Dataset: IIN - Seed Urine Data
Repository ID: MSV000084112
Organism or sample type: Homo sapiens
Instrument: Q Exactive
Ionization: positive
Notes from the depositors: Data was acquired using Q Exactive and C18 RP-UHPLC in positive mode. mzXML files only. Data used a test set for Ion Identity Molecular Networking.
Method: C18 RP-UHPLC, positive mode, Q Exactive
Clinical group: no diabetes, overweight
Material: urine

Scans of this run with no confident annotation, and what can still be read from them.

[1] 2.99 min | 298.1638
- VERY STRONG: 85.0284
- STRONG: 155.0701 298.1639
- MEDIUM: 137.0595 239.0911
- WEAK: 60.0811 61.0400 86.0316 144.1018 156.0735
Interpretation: Best ion formula, uncertain: C15H24NO5+. This ion alone may not settle the call.
Annotated peaks: m/z 60.0811 C3H10N+; m/z 85.0284 C4H5O2+; m/z 137.0595 C8H9O2+; m/z 155.0701 C8H11O3+; m/z 239.0911 C12H15O5+; m/z 298.1639 C15H24NO5+ (precursor)

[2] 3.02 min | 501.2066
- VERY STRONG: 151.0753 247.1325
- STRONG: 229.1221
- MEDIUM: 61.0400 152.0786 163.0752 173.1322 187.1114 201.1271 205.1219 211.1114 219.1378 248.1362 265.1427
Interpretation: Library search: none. Formula candidates: C22H33N2O11+ 0.63. Under C22H33N2O11+: fragments: 265.1427 C15H21O4+, 247.1325 C15H19O3+, 229.1221 C15H17O2+, 219.1378 C14H19O2+, 211.1114 C15H15O+, 205.1219 C13H17O2+, 201.1271 C14H17O+, 187.1114 C13H15O+, 173.1322 C13H17+, 163.0752 C10H11O2+, 151.0753 C9H11O2+.

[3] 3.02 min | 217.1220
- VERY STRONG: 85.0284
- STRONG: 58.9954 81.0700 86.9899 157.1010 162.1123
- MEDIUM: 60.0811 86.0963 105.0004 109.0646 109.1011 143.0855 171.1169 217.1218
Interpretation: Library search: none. Formula: undetermined. Precursor loses CH2O2 to 171.1169, C2H4O2 to 157.1010. Small ions: 171.1169 C13H15+, 157.1010 C12H13+, 143.0855 C11H11+, 109.1011 C8H13+, 109.0646 C7H9O+, 86.0963 C5H12N+, 85.0284 C4H5O2+, 81.0700 C6H9+, 60.0811 C3H10N+. Possible markers: 86.0963 (leucine or isoleucine immonium), 85.0284 (the acylcarnitine marker).

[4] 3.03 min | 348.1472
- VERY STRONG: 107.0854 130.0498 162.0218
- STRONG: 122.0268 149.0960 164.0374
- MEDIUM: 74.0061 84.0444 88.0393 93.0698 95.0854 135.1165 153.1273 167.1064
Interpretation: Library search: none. Formula candidates: C15H26NO6S+ 0.84. Under C15H26NO6S+: fragments: 167.1064 C10H15O2+, 164.0374 C5H10NO3S+, 162.0218 C5H8NO3S+, 153.1273 C10H17O+, 149.0960 C10H13O+, 135.1165 C10H15+, 130.0498 C5H8NO3+, 122.0268 C3H8NO2S+, 107.0854 C8H11+, 95.0854 C7H11+, 93.0698 C7H9+, 88.0393 C3H6NO2+, 84.0444 C4H6NO+, 74.0061 C2H4NS+.

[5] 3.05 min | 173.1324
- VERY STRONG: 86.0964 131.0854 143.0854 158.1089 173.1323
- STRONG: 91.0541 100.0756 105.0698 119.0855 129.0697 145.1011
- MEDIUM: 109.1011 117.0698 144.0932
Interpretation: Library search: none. Formula: undetermined. Precursor loses C2H4 to 145.1011, C3H6 to 131.0854, C4H8 to 117.0698, C5H8 to 105.0698. Small ions: 145.1011 C11H13+, 143.0854 C11H11+, 131.0854 C10H11+, 129.0697 C10H9+, 119.0855 C9H11+, 117.0698 C9H9+, 105.0698 C8H9+, 91.0541 C7H7+. Possible markers: 91.0541 (benzyl or tropylium).

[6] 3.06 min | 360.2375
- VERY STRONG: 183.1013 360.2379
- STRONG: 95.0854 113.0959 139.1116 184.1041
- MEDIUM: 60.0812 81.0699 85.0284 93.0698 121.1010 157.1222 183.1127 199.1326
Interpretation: Tentatively the lipid CAR 11:1;O2 (C18H33NO6, [M+H]+).
Annotated peaks: m/z 60.0812 C3H10N+; m/z 81.0699 C6H9+; m/z 85.0284 C4H5O2+; m/z 93.0698 C7H9+; m/z 95.0854 C7H11+; m/z 113.0959 C7H13O+; m/z 121.1010 C9H13+; m/z 139.1116 C9H15O+; m/z 157.1222 C9H17O2+; m/z 183.1013 C10H15O3+; m/z 199.1326 C11H19O3+; m/z 360.2379 C18H34NO6+ (precursor)

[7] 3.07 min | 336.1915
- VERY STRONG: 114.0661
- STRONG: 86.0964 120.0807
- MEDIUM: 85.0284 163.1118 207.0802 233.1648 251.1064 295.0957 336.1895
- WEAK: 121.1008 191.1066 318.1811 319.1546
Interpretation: Tentatively Leu-Phe-Gly, CC(C)CC(N)C(=O)NC(Cc1ccccc1)C(=O)NCC(=O)O or a related isomer (C17H25N3O4, [M+H]+).
Annotated peaks: m/z 85.0284 C4H5O2+; m/z 86.0964 C5H12N+; m/z 114.0661 C4H8N3O+; m/z 120.0807 C8H10N+; m/z 121.1008 C9H13+; m/z 163.1118 C11H15O+; m/z 191.1066 C12H15O2+; m/z 207.0802 C15H11O+; m/z 233.1648 C14H21N2O+; m/z 318.1811 C17H24N3O3+; m/z 336.1895 C17H26N3O4+ (precursor)
Candidates for C17H25N3O4 [M+H]+, with the chance of each: Leu-Phe-Gly, CC(C)CC(N)C(=O)NC(Cc1ccccc1)C(=O)NCC(=O)O: 0.19; not listed: 0.81

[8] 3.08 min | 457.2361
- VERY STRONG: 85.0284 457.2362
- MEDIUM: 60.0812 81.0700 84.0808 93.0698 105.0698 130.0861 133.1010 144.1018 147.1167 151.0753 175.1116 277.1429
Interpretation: Best ion formula, uncertain: C22H37N2O6S+.
Annotated peaks: m/z 60.0812 C3H10N+; m/z 81.0700 C6H9+; m/z 84.0808 C5H10N+; m/z 85.0284 C4H5O2+; m/z 93.0698 C7H9+; m/z 105.0698 C8H9+; m/z 130.0861 C6H12NO2+; m/z 133.1010 C10H13+; m/z 144.1018 C7H14NO2+; m/z 147.1167 C11H15+; m/z 151.0753 C9H11O2+; m/z 175.1116 C12H15O+; m/z 277.1429 C16H21O4+; m/z 457.2362 C22H37N2O6S+ (precursor)

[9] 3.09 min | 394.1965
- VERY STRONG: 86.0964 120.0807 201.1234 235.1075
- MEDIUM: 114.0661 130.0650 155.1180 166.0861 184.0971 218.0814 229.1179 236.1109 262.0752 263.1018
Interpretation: Tentatively Leu-Phe-Asp, CC(C)CC(N)C(=O)NC(Cc1ccccc1)C(=O)NC(CC(=O)O)C(=O)O or a related isomer (C19H27N3O6, [M+H]+).
Annotated peaks: m/z 86.0964 C5H12N+; m/z 114.0661 C4H8N3O+; m/z 120.0807 C8H10N+; m/z 130.0650 C9H8N+; m/z 155.1180 C8H15N2O+; m/z 166.0861 C9H12NO2+; m/z 184.0971 C9H14NO3+; m/z 201.1234 C9H17N2O3+; m/z 218.0814 C12H12NO3+; m/z 229.1179 C10H17N2O4+; m/z 235.1075 C12H15N2O3+; m/z 263.1018 C13H15N2O4+

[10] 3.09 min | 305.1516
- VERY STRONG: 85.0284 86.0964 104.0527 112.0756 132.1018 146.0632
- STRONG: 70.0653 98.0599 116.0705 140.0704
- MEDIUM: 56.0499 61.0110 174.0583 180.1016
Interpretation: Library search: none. Formula candidates: C13H25N2O4S+ 0.18. Small ions: 140.0704 C7H10NO2+, 132.1018 C6H14NO2+, 116.0705 C5H10NO2+, 112.0756 C6H10NO+, 98.0599 C5H8NO+, 86.0964 C5H12N+, 85.0284 C4H5O2+, 70.0653 C4H8N+, 56.0499 C3H6N+. Possible markers: 86.0964 (leucine or isoleucine immonium), 70.0653 (proline immonium).

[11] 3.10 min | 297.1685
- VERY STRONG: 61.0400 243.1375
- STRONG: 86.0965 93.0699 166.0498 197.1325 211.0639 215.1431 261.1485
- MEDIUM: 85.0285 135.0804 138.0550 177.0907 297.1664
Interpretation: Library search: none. Formula: undetermined. Precursor loses 2 H2O to 261.1485, 3 H2O to 243.1375. Small ions: 135.0804 C9H11O+, 93.0699 C7H9+, 86.0965 C5H12N+, 85.0285 C4H5O2+. Possible markers: 86.0965 (leucine or isoleucine immonium).

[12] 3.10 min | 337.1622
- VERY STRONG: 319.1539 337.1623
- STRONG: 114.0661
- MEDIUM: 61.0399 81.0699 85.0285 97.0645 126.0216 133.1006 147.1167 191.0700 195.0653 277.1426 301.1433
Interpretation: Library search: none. Formula: undetermined. Small ions: 147.1167 C11H15+, 133.1006 C10H13+, 114.0661 C4H8N3O+, 97.0645 C6H9O+, 85.0285 C4H5O2+, 81.0699 C6H9+.

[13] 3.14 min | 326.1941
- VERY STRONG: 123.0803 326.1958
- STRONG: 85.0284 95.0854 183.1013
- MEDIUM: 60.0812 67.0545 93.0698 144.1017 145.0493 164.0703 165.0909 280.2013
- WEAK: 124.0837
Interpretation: Tentatively the lipid CAR 10:3;O (C17H27NO5, [M+H]+).
Annotated peaks: m/z 60.0812 C3H10N+; m/z 67.0545 C5H7+; m/z 85.0284 C4H5O2+; m/z 93.0698 C7H9+; m/z 95.0854 C7H11+; m/z 123.0803 C8H11O+; m/z 144.1017 C7H14NO2+; m/z 145.0493 C6H9O4+; m/z 164.0703 C9H10NO2+; m/z 165.0909 C10H13O2+; m/z 183.1013 C10H15O3+; m/z 326.1958 C17H28NO5+ (precursor)

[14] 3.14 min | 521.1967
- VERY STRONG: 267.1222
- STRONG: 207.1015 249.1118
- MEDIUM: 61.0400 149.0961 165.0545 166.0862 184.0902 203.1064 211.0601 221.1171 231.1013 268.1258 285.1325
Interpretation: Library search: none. Formula candidates: C21H33N2O13+ 0.84. Under C21H33N2O13+: fragments: 285.1325 C14H21O6+, 267.1222 C14H19O5+, 249.1118 C14H17O4+, 231.1013 C14H15O3+, 221.1171 C13H17O3+, 211.0601 C10H11O5+, 207.1015 C12H15O3+, 203.1064 C13H15O2+, 166.0862 C9H12NO2+, 165.0545 C9H9O3+, 149.0961 C10H13O+.

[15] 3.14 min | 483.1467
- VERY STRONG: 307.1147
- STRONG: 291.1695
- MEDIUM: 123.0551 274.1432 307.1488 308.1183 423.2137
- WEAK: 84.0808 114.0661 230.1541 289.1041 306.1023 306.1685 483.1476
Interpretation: Ion formula C20H28NaO12+; adduct and structure open. A better scan would help confirm this.
Annotated peaks: m/z 307.1147 C14H20NaO6+; m/z 483.1476 C20H28NaO12+ (precursor)

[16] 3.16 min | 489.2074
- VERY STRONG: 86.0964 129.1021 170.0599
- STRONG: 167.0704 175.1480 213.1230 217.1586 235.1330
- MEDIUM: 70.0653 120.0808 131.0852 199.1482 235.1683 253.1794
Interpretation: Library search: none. Formula candidates: C21H33N2O11+ 0.77. Under C21H33N2O11+: main product ions: 253.1794 C15H25O3+, 235.1683 C15H23O2+, 235.1330 C14H19O3+, 217.1586 C15H21O+, 213.1230 C10H17N2O3+, 199.1482 C15H19+, 175.1480 C13H19+, 170.0599 C11H8NO+, 167.0704 C9H11O3+, 131.0852 C10H11+, 129.1021 C6H13N2O+, 120.0808 C8H10N+, 86.0964 C5H12N+, 70.0653 C4H8N+.

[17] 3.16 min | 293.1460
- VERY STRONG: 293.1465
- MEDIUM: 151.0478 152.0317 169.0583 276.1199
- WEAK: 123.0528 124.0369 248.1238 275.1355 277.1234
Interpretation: Tentatively the lipid FA 8:1 amide of glutamine (C13H22N2O4, [M+Na]+).
Annotated peaks: m/z 123.0528 C4H8N2NaO+; m/z 124.0369 C4H7NNaO2+; m/z 151.0478 C5H8N2NaO2+; m/z 152.0317 C5H7NNaO3+; m/z 169.0583 C5H10N2NaO3+; m/z 275.1355 C13H20N2NaO3+; m/z 276.1199 C13H19NNaO4+; m/z 293.1465 C13H22N2NaO4+ (precursor)

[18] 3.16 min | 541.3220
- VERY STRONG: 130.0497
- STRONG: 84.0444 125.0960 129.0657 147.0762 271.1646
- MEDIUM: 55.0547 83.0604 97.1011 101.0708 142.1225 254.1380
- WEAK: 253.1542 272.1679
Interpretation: Best ion formula, uncertain: C26H45N4O8+. Likely class: Carboxylic acids and derivatives.
Annotated peaks: m/z 55.0547 C4H7+; m/z 83.0604 C4H7N2+; m/z 84.0444 C4H6NO+; m/z 97.1011 C7H13+; m/z 101.0708 C4H9N2O+; m/z 125.0960 C8H13O+; m/z 129.0657 C5H9N2O2+; m/z 130.0497 C5H8NO3+; m/z 142.1225 C8H16NO+; m/z 147.0762 C5H11N2O3+; m/z 253.1542 C13H21N2O3+; m/z 254.1380 C13H20NO4+; m/z 271.1646 C13H23N2O4+

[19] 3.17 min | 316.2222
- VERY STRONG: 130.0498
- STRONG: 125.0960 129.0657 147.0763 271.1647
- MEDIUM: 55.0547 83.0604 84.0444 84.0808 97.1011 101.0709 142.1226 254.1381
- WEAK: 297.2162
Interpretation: Ion C15H30N3O4+, likely [M+NH4]+ of C15H26N2O4; structure open.
Annotated peaks: m/z 55.0547 C4H7+; m/z 83.0604 C4H7N2+; m/z 84.0444 C4H6NO+; m/z 84.0808 C5H10N+; m/z 97.1011 C7H13+; m/z 101.0709 C4H9N2O+; m/z 125.0960 C8H13O+; m/z 129.0657 C5H9N2O2+; m/z 130.0498 C5H8NO3+; m/z 142.1226 C8H16NO+; m/z 147.0763 C5H11N2O3+; m/z 271.1647 C13H23N2O4+

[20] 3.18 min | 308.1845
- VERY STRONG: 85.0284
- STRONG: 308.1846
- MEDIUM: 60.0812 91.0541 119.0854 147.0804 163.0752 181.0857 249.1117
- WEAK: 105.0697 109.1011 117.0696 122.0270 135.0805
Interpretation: Best ion formula, uncertain: C17H26NO4+. This ion alone may not settle the call.
Annotated peaks: m/z 60.0812 C3H10N+; m/z 85.0284 C4H5O2+; m/z 91.0541 C7H7+; m/z 105.0697 C8H9+; m/z 119.0854 C9H11+; m/z 135.0805 C9H11O+; m/z 147.0804 C10H11O+; m/z 163.0752 C10H11O2+; m/z 181.0857 C10H13O3+; m/z 249.1117 C14H17O4+; m/z 308.1846 C17H26NO4+ (precursor)

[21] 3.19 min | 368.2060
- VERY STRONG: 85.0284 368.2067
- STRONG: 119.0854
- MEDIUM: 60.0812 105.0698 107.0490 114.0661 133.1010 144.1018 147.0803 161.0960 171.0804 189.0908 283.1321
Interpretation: Tentatively the lipid CAR 12:4;O2 (C19H29NO6, [M+H]+).
Annotated peaks: m/z 60.0812 C3H10N+; m/z 85.0284 C4H5O2+; m/z 105.0698 C8H9+; m/z 107.0490 C7H7O+; m/z 119.0854 C9H11+; m/z 133.1010 C10H13+; m/z 144.1018 C7H14NO2+; m/z 147.0803 C10H11O+; m/z 161.0960 C11H13O+; m/z 171.0804 C12H11O+; m/z 189.0908 C12H13O2+; m/z 283.1321 C18H19O3+; m/z 368.2067 C19H30NO6+ (precursor)

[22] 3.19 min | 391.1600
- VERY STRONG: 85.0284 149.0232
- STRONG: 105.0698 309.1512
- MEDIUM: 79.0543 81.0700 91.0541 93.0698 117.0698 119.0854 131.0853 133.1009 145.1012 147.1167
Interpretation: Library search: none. Formula: undetermined. Small ions: 147.1167 C11H15+, 145.1012 C11H13+, 133.1009 C10H13+, 131.0853 C10H11+, 119.0854 C9H11+, 117.0698 C9H9+, 105.0698 C8H9+, 93.0698 C7H9+, 91.0541 C7H7+, 85.0284 C4H5O2+, 81.0700 C6H9+, 79.0543 C6H7+. Possible markers: 91.0541 (benzyl or tropylium).

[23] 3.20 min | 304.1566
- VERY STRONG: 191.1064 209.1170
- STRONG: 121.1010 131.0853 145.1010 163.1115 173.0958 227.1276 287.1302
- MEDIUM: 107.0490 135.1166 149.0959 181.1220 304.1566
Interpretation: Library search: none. Formula candidates: C14H26NO4S+ 0.88. Under C14H26NO4S+: peaks explained: 287.1302 C14H23O4S+, 227.1276 C12H19O4+, 209.1170 C12H17O3+, 191.1064 C12H15O2+, 181.1220 C11H17O2+, 173.0958 C12H13O+, 163.1115 C11H15O+, 149.0959 C10H13O+, 145.1010 C11H13+, 135.1166 C10H15+, 131.0853 C10H11+, 121.1010 C9H13+, 107.0490 C7H7O+. Precursor loses NH3 to 287.1302.

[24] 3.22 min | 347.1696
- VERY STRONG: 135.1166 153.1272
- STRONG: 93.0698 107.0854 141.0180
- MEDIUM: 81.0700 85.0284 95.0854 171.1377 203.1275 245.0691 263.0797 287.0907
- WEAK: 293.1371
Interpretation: Ion C16H27O8+, likely [M+H]+ of C16H26O8; structure open.
Annotated peaks: m/z 81.0700 C6H9+; m/z 85.0284 C4H5O2+; m/z 93.0698 C7H9+; m/z 95.0854 C7H11+; m/z 107.0854 C8H11+; m/z 135.1166 C10H15+; m/z 141.0180 C6H5O4+; m/z 153.1272 C10H17O+; m/z 171.1377 C10H19O2+; m/z 203.1275 C10H19O4+; m/z 293.1371 C16H21O5+

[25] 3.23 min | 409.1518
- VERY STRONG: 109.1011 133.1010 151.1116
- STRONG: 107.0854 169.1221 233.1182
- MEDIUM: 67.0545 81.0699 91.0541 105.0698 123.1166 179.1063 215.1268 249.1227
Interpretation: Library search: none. Formula: undetermined. Small ions: 169.1221 C10H17O2+, 151.1116 C10H15O+, 133.1010 C10H13+, 123.1166 C9H15+, 109.1011 C8H13+, 107.0854 C8H11+, 105.0698 C8H9+, 91.0541 C7H7+, 81.0699 C6H9+, 67.0545 C5H7+.

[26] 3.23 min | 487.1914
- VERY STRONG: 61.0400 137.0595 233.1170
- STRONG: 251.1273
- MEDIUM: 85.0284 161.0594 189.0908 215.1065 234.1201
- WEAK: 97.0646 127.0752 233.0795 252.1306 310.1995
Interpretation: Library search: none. Formula candidates: C21H31N2O11+ 0.53. Under C21H31N2O11+: assigned ions: 251.1273 C14H19O4+, 233.1170 C14H17O3+, 215.1065 C14H15O2+, 189.0908 C12H13O2+, 161.0594 C10H9O2+, 137.0595 C8H9O2+, 127.0752 C7H11O2+, 97.0646 C6H9O+, 85.0284 C4H5O2+.

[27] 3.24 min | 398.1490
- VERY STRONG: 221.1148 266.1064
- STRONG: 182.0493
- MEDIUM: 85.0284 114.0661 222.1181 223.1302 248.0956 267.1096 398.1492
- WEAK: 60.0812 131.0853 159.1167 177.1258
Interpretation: Ion C16H24N5O5S+, likely [M+H]+ of C16H23N5O5S; structure open.
Annotated peaks: m/z 60.0812 C3H10N+; m/z 85.0284 C4H5O2+; m/z 114.0661 C4H8N3O+; m/z 131.0853 C10H11+; m/z 159.1167 C12H15+; m/z 182.0493 C6H8N5S+; m/z 221.1148 C11H15N3O2+•; m/z 266.1064 C11H16N5OS+; m/z 398.1492 C16H24N5O5S+ (precursor)
Candidates for C16H23N5O5S [M+H]+, with the chance of each: 2-Methylthioribosyl-trans-zeatin, CSc1nc(NCC=C(C)CO)c2ncn(C3OC(CO)C(O)C3O)c2n1: 0.49; CSc1nc(NC(O)C=C(C)C)c2ncn(C3OC(CO)C(O)C3O)c2n1: 0.03; not listed: 0.48

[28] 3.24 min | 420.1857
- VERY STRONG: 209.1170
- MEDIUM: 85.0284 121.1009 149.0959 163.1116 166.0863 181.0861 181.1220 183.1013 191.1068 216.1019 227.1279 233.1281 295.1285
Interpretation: Ion C18H30NO10+, likely [M+NH4]+ of C18H26O10; structure open.
Annotated peaks: m/z 85.0284 C4H5O2+; m/z 121.1009 C9H13+; m/z 149.0959 C10H13O+; m/z 163.1116 C11H15O+; m/z 166.0863 C9H12NO2+; m/z 181.0861 C10H13O3+; m/z 181.1220 C11H17O2+; m/z 183.1013 C10H15O3+; m/z 191.1068 C12H15O2+; m/z 209.1170 C12H17O3+; m/z 216.1019 C13H14NO2+; m/z 227.1279 C12H19O4+

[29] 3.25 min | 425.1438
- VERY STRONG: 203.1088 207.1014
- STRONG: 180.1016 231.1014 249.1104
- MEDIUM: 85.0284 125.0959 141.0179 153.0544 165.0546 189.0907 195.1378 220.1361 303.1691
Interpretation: Ion formula C20H25O10+; adduct and structure open.
Annotated peaks: m/z 85.0284 C4H5O2+; m/z 125.0959 C8H13O+; m/z 141.0179 C6H5O4+; m/z 153.0544 C8H9O3+; m/z 165.0546 C9H9O3+; m/z 189.0907 C12H13O2+; m/z 195.1378 C12H19O2+; m/z 207.1014 C12H15O3+; m/z 231.1014 C14H15O3+
